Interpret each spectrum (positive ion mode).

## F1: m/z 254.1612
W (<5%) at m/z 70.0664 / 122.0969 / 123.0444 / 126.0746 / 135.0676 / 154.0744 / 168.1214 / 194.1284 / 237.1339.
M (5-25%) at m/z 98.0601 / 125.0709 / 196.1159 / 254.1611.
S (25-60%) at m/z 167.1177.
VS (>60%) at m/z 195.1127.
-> Tentatively Verpacamide A, NC(N)=NCCCC1NC(=O)C2CCCN2C1=O or a related isomer (C11H19N5O2, [M+H]+). Class: Carboxylic acids and derivatives. Eluted at 0.4 min.
Peak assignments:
- 98.0601 = C5H8NO+
- 125.0709 = C6H9N2O+
- 167.1177 = C9H15N2O+
- 195.1127 = C10H15N2O2+
- 254.1611 = precursor
Candidates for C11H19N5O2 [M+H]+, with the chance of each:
- Verpacamide A, NC(N)=NCCCC1NC(=O)C2CCCN2C1=O: 0.68
- other: 0.32

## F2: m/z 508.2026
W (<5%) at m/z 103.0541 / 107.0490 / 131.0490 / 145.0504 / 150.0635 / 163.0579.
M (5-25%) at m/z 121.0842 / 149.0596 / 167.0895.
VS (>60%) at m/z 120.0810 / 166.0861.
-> Ion formula probably C21H34NO13+. This ion alone may not settle the call. Eluted at 0.5 min.
Peak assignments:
- 120.0810 = C8H10N+
- 149.0596 = C9H9O2+
- 166.0861 = C9H12NO2+

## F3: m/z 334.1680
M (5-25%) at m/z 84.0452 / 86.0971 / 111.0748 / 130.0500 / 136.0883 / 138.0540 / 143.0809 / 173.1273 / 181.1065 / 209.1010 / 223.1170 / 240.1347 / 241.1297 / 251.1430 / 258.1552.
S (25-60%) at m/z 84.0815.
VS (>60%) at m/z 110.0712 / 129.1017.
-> Low-mass fragments fit 130.0500 C5H8NO3+, 86.0971 C5H12N+, 84.0815 C5H10N+, 84.0452 C4H6NO+. Eluted at 0.5 min.

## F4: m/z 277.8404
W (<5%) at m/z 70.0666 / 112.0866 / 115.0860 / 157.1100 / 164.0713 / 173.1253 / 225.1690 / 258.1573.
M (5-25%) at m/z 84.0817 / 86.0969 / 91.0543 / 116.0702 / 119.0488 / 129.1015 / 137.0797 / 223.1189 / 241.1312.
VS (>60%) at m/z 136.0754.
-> Not annotated. Eluted at 0.5 min.

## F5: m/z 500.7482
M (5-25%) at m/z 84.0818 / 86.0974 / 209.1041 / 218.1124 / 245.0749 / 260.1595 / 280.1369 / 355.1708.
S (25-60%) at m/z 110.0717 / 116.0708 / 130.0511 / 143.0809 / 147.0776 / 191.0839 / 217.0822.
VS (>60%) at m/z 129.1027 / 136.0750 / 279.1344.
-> Low-mass fragments fit 143.0809 C6H11N2O2+, 129.1027 C6H13N2O+, 116.0708 C5H10NO2+, 86.0974 C5H12N+, 84.0818 C5H10N+. Eluted at 0.5 min.

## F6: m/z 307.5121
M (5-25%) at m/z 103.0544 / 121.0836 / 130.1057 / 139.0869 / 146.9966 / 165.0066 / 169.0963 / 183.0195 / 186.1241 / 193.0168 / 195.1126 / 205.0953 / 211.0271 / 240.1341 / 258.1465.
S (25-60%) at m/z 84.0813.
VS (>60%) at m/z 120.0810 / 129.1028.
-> Low-mass fragments fit 103.0544 C8H7+, 84.0813 C5H10N+. Eluted at 0.9 min.

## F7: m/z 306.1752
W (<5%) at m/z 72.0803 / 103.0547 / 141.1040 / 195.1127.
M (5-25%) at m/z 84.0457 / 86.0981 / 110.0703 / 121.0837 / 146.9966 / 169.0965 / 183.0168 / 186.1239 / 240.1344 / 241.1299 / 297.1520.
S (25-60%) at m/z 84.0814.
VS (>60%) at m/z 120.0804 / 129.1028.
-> Low-mass fragments fit 84.0814 C5H10N+. Eluted at 0.9 min.

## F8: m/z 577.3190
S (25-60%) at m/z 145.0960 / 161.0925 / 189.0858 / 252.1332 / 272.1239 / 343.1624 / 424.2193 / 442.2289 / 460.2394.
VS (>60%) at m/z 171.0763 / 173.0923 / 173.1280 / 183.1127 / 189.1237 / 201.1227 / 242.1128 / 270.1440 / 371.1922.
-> [M+H]+ of C24H44N6O10; probably CC(NC(=O)C(NC(=O)C(CO)NC(=O)C(NC(=O)C(N)C(C)C)C(C)O)C(C)O)C(=O)NC(C(=O)O)C(C)C or a near isomer. Class: Carboxylic acids and derivatives. Eluted at 1.0 min.
Peak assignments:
- 161.0925 = C6H13N2O3+
- 171.0763 = C7H11N2O3+
- 173.0923 = C7H13N2O3+
- 173.1280 = C8H17N2O2+
- 183.1127 = C9H15N2O2+
- 189.1237 = C8H17N2O3+
- 201.1227 = C9H17N2O3+
- 242.1128 = C10H16N3O4+
- 270.1440 = C12H20N3O4+
- 272.1239 = C11H18N3O5+
- 343.1624 = C14H23N4O6+
- 424.2193 = C18H34NO10+
- 442.2289 = C19H32N5O7+
- 460.2394 = C19H34N5O8+
Candidates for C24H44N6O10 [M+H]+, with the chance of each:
- CC(NC(=O)C(NC(=O)C(CO)NC(=O)C(NC(=O)C(N)C(C)C)C(C)O)C(C)O)C(=O)NC(C(=O)O)C(C)C: 0.71
- other: 0.29

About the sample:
Source given for the study: food metagenome
Instrument: maXis
Sample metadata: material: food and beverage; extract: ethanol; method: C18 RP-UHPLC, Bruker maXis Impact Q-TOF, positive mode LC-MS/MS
Project: Global Foodomics dataset 3500
Keywords: food
